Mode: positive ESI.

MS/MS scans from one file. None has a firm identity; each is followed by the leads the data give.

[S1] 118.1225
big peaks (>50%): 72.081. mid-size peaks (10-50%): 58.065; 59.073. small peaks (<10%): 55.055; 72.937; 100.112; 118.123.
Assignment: [M+H]+ of C6H15NO, probably N,N-Diethylethanolamine, CCN(CC)CCO. Estimated probability 0.79.
Peak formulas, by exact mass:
- m/z 118.123 precursor
- m/z 100.112 C6H14N+
- m/z 72.081 C4H10N+
- m/z 58.065 C3H8N+
- m/z 55.055 C4H7+
Possible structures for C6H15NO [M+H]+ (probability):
- N,N-Diethylethanolamine, CCN(CC)CCO 0.79
- none of these 0.21

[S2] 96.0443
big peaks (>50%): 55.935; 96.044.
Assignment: Tentative composition C5H6NO+. Much of the strong signal is not assigned to this ion.

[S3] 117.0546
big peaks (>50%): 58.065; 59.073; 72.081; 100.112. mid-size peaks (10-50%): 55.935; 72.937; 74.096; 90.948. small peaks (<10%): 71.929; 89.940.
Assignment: Tentative composition C5H9O3+. Much of the strong signal is not assigned to this ion.

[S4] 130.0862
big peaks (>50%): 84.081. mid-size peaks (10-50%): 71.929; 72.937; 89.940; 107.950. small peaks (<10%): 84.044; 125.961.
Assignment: Ion C6H12NO2+, likely [M+H]+ of C6H11NO2; structure open. Much of the strong signal is not assigned to this ion.

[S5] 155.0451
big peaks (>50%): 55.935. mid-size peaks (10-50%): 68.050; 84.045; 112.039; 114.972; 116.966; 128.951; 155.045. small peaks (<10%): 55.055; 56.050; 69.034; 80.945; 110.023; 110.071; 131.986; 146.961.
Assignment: Tentative composition C6H7N2O3+. This spectrum alone may not be enough to confirm it. Much of the strong signal is not assigned to this ion.

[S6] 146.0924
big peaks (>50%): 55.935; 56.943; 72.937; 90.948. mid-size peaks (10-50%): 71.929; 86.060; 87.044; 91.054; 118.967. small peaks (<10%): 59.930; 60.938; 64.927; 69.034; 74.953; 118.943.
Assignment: The ion is C5H12N3O2+. Much of the strong signal is not assigned to this ion.

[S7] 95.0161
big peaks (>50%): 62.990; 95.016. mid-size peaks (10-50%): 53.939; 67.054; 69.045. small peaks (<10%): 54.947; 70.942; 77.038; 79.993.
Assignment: The ion is C2H7O2S+.

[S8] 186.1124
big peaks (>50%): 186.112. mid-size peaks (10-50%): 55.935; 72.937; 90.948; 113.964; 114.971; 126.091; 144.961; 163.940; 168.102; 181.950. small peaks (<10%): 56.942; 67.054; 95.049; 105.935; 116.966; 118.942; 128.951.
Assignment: Likely inorganic or metal-containing ion. Estimated probability 0.80.

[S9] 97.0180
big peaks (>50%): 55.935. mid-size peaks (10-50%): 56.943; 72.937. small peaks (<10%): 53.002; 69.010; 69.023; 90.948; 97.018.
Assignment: Likely inorganic or metal-containing ion. Estimated probability 0.80.

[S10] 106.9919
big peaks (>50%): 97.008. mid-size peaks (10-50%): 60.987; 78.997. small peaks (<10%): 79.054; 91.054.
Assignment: Probably not a sample metabolite as such: aluminium adduct ion, AlCH4O4+. Estimated probability 0.80.

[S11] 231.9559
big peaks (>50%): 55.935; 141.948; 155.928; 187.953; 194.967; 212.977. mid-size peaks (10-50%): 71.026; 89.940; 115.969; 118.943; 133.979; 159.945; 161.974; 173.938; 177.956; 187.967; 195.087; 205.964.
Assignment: Likely inorganic or metal-containing ion. Estimated probability 0.80.

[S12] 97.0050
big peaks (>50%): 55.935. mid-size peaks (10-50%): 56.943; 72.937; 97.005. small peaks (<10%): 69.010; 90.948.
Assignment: Likely inorganic or metal-containing ion. Estimated probability 0.80.

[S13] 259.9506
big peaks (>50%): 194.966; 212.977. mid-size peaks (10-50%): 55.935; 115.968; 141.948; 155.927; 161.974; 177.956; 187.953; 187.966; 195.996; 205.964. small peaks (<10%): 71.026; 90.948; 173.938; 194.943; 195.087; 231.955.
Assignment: Likely inorganic or metal-containing ion. Estimated probability 0.80.

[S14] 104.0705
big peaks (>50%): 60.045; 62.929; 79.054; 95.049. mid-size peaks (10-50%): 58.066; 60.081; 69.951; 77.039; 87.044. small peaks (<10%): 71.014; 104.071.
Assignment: Ion C4H10NO2+, likely [M+H]+ of C4H9NO2; structure open. Much of the strong signal is not assigned to this ion.

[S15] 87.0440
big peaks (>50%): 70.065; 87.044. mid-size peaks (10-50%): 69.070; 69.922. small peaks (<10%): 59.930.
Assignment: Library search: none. No formula scored well.

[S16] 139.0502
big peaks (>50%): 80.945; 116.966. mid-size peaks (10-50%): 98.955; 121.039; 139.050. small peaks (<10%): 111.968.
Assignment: Ion C6H7N2O2+, likely [M+H]+ of C6H6N2O2; structure open. Much of the strong signal is not assigned to this ion.

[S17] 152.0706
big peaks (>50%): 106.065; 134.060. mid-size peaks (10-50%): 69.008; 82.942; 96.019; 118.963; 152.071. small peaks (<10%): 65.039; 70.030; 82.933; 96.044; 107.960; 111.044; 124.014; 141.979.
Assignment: Tentative composition C8H10NO2+. This spectrum alone may not be enough to confirm it. Estimated probability 0.84.
Peak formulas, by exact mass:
- m/z 152.071 precursor
- m/z 134.060 C8H8NO+
- m/z 111.044 C6H7O2+
- m/z 106.065 C7H8N+
- m/z 96.044 C5H6NO+
- m/z 65.039 C5H5+

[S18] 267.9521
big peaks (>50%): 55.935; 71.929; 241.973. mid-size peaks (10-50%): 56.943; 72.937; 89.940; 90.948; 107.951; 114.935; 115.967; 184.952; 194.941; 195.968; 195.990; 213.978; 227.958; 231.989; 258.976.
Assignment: Likely inorganic or metal-containing ion. Estimated probability 0.80.

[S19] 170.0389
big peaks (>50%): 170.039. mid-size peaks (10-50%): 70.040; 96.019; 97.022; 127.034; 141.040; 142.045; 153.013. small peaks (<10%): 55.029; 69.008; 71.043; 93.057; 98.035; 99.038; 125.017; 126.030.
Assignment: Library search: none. No formula scored well. Precursor loses NH3 to 153.013, CO to 142.045, HNCO to 127.034. Small ions: 98.035 C3H4N3O+, 96.019 C3H2N3O+, 70.040 C2H4N3+, 69.008 C2HN2O+, 55.029 C2H3N2+.

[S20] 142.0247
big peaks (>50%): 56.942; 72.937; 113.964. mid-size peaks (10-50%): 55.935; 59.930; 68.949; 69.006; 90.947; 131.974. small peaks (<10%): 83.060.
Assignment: Likely inorganic or metal-containing ion. Estimated probability 0.80.

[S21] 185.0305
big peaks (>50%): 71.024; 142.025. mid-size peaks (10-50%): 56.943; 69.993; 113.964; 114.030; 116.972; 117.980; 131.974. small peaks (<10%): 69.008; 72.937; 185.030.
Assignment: Ion C5H5N4O4+, likely [M+H]+ of C5H4N4O4; structure open. Estimated probability 0.87.
Peak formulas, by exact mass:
- m/z 185.030 precursor
- m/z 142.025 C4H4N3O3+
- m/z 114.030 C3H4N3O2+
- m/z 71.024 C2H3N2O+
- m/z 69.993 C2NO2+
- m/z 69.008 C2HN2O+
Possible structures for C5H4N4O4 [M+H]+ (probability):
- 5-Hydroxyisourate, O=C1N=C(O)C2(O)NC(O)=NC2=N1 0.15
- 4-hydroxy-3,9-dihydropurine-2,6,8-trione, O=C1N=C2C(=O)NC(=O)NC2(O)N1 0.08
- 7-hydroxy-3,9-dihydropurine-2,6,8-trione, O=c1[nH]c(=O)c2c([nH]1)[nH]c(=O)n2O 0.07
- 1,3,6,8-Tetraazaspiro[4.4]nonane-2,4,7,9-tetrone, O=C1NC(=O)C2(N1)NC(=O)NC2=O 0.05
- NC(=O)N=C1C(=O)NC(=O)NC1=O (in silico) 0.05
- none of these 0.60

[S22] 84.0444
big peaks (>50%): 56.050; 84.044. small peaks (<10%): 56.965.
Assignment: Ion C4H6NO+, likely [M+H]+ of C4H5NO; structure open. Estimated probability 0.79.
Peak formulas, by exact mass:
- m/z 84.044 precursor
- m/z 56.050 C3H6N+

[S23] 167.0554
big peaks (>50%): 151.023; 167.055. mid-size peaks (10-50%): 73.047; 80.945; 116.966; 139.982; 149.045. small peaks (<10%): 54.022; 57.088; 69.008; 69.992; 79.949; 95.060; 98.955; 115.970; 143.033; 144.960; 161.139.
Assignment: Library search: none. No formula scored well. Precursor loses H2O to 149.045. Small ions: 95.060 C5H7N2+, 69.008 C2HN2O+.

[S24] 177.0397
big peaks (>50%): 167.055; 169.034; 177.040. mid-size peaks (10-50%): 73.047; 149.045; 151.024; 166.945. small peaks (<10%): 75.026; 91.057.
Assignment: Likely siloxane background ion. Estimated probability 0.95.

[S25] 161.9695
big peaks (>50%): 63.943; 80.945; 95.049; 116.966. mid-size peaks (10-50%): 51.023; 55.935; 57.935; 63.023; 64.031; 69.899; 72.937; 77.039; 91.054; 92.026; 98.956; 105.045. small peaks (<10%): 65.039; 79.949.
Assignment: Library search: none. No formula scored well.
